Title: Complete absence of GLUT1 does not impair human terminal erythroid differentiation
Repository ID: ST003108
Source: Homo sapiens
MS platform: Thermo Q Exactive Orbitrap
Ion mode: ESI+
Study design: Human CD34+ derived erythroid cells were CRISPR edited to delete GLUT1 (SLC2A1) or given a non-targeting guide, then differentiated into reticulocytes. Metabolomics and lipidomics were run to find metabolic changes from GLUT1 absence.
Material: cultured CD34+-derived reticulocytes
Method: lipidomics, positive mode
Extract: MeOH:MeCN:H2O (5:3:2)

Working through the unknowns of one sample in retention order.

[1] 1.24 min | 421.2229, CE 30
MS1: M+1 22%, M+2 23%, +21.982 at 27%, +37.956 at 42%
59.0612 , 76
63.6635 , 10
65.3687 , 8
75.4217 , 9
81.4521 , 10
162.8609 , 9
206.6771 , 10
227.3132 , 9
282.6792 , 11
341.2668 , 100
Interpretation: Precursor loses SO3 to 341.2668. Tentatively 2-[2-(2-dodecoxyethoxy)ethoxy]ethyl hydrogen sulfate, CCCCCCCCCCCCOCCOCCOCCOS(=O)(=O)O or a related isomer (C18H38O7S, [M+Na]+). Another ion of the same compound would help confirm this.

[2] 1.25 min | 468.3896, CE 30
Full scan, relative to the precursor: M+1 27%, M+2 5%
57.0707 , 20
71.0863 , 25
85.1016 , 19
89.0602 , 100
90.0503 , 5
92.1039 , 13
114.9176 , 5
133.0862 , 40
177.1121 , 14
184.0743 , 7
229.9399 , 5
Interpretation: Assigned ions: 71.0863 C5H11+, 57.0707 C4H9+. Tentatively Hexaethylene glycol monododecyl ether, CCCCCCCCCCCCOCCOCCOCCOCCOCCOCCO or a related isomer (C24H50O7, [M+NH4]+). Class: Organooxygen compounds.
Chance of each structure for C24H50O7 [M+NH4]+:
- Hexaethylene glycol monododecyl ether, CCCCCCCCCCCCOCCOCCOCCOCCOCCOCCO 0.33
- none of these 0.67

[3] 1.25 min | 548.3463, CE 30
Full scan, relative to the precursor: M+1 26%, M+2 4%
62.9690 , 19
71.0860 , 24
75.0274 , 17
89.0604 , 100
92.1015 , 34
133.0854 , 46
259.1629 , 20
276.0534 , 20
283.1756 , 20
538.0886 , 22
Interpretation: Unassigned.

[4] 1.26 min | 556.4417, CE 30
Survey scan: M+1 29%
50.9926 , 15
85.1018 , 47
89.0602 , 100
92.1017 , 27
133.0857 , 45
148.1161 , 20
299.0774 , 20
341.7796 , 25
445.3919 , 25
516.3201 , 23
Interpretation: Peaks explained: 133.0857 C6H13O3+, 89.0602 C4H9O2+, 85.1018 C6H13+. C28H62NO9+; most likely C28H58O9 as [M+NH4]+. No structure assigned.
Chance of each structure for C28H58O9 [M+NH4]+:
- Octaethylene glycol monododecyl ether, CCCCCCCCCCCCOCCOCCOCCOCCOCCOCCOCCOCCO 0.49
- CCCCCCOCCOCCOCCOCCOCCOCCOCCOCCOCCCCCC 0.14
- CCCCCCCOCCOCCOCCOCCOCCOCCOCCOCCOCCCCC 0.05
- none of these 0.32

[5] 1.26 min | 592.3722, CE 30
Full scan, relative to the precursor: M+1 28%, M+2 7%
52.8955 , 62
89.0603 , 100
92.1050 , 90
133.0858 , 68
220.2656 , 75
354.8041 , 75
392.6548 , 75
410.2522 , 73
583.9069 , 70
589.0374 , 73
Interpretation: Fragments: 133.0858 C6H13O3+, 89.0603 C4H9O2+. Likely CCCCCCCCCCCCOCCOCCOCCOCCOCCOCCOCCOS(=O)(=O)O or a close isomer (C26H54O11S, [M+NH4]+). Some main peaks are unassigned, so the spectrum may be mixed.

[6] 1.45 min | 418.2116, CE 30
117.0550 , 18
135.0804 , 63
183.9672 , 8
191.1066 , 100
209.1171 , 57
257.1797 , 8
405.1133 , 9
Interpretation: Likely the lipid SPBP 18:1;O2 (C18H38NO5P, [M+K]+). Another ion of the same compound would help confirm this. The spectrum may be mixed.

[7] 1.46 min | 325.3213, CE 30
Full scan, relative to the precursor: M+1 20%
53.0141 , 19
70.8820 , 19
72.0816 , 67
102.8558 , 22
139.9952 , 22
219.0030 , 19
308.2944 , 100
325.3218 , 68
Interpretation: Fragment formulas: 72.0816 C4H10N+, 53.0141 C2HN2+. The ion is C20H41N2O+.

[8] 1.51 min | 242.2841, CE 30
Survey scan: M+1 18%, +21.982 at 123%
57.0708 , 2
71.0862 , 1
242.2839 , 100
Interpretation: Fragment formulas: 71.0862 C5H11+, 57.0708 C4H9+. The ion is C16H36N+. Class: Organonitrogen compounds.

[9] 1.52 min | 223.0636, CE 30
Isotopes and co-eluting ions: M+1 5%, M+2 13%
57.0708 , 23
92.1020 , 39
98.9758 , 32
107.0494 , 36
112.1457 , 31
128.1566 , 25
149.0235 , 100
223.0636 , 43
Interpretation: No confident match or formula.

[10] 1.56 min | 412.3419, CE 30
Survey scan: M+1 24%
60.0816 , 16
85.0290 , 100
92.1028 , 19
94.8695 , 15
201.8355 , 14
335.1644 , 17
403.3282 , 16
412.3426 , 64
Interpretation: The ion is C24H46NO4+. A better scan would help confirm this.

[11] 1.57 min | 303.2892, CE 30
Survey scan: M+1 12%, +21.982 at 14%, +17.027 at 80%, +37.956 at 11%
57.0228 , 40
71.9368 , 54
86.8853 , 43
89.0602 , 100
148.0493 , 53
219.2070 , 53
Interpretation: The ion is C18H39O3+. A better scan would help confirm this. Some main peaks are unassigned, so the spectrum may be mixed.

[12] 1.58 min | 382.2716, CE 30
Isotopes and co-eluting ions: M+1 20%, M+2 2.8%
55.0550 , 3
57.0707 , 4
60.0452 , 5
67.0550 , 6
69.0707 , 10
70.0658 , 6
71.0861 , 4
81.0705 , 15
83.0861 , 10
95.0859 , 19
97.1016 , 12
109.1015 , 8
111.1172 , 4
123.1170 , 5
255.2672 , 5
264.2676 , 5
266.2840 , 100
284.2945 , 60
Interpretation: Peaks explained: 109.1015 C8H13+, 97.1016 C7H13+, 95.0859 C7H11+, 83.0861 C6H11+, 81.0705 C6H9+, 69.0707 C5H9+. The ion is C18H41NO5P+.

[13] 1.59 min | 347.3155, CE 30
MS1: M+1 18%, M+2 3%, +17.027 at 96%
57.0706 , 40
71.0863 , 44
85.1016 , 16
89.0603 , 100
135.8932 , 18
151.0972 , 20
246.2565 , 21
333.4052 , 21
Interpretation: Main product ions: 151.0972 C6H15O4+, 85.1016 C6H13+, 71.0863 C5H11+, 57.0706 C4H9+. Tentatively 2-[2-(2-tetradecoxyethoxy)ethoxy]ethanol, CCCCCCCCCCCCCCOCCOCCOCCO or a related isomer (C20H42O4, [M+H]+). Class: Organooxygen compounds.
Chance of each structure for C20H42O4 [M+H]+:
- 2-[2-(2-tetradecoxyethoxy)ethoxy]ethanol, CCCCCCCCCCCCCCOCCOCCOCCO 0.51
- none of these 0.49

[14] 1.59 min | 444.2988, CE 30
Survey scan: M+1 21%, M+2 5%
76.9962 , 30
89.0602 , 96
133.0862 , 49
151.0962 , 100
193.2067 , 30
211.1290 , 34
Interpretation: Fragment formulas: 151.0962 C6H15O4+, 133.0862 C6H13O3+, 89.0602 C4H9O2+. Tentatively 2-[2-(2-tetradecoxyethoxy)ethoxy]ethyl hydrogen sulfate, CCCCCCCCCCCCCCOCCOCCOCCOS(=O)(=O)O or a related isomer (C20H42O7S, [M+NH4]+).
Chance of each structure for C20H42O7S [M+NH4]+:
- 2-[2-(2-tetradecoxyethoxy)ethoxy]ethyl hydrogen sulfate, CCCCCCCCCCCCCCOCCOCCOCCOS(=O)(=O)O 0.57
- none of these 0.43

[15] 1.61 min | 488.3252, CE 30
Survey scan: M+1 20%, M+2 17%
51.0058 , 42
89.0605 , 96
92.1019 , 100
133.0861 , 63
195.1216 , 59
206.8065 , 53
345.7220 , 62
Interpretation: The ion is C22H50NO8S+. A better scan would help confirm this. Some main peaks are unassigned, so the spectrum may be mixed.

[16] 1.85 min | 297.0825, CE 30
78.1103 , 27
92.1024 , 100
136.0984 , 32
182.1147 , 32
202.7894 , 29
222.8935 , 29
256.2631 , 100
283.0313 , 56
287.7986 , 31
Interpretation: Reads as metal adduct ion. A better scan would help confirm this.

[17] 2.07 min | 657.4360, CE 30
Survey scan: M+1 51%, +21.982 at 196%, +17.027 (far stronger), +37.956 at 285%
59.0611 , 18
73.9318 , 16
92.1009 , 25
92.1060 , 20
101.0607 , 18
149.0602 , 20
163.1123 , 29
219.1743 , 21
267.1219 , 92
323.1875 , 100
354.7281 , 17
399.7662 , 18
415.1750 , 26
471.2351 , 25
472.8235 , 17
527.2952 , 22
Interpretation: Main product ions: 323.1875 C18H27O5+, 219.1743 C15H23O+, 163.1123 C11H15O+. C39H61O8+; most likely C39H60O8 as [M+H]+. No structure assigned.

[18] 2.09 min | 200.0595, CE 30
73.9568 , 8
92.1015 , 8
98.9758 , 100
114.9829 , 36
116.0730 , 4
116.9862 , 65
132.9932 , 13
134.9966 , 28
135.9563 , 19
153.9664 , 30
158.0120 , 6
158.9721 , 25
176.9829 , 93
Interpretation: Reads as calcium adduct ion (CaC8H13N2Na+). The spectrum may be mixed.

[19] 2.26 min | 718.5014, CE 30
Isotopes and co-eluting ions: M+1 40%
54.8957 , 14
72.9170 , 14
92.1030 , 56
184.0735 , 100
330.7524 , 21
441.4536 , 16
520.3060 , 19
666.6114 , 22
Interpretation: Ion formula probably C38H73NO9P+.
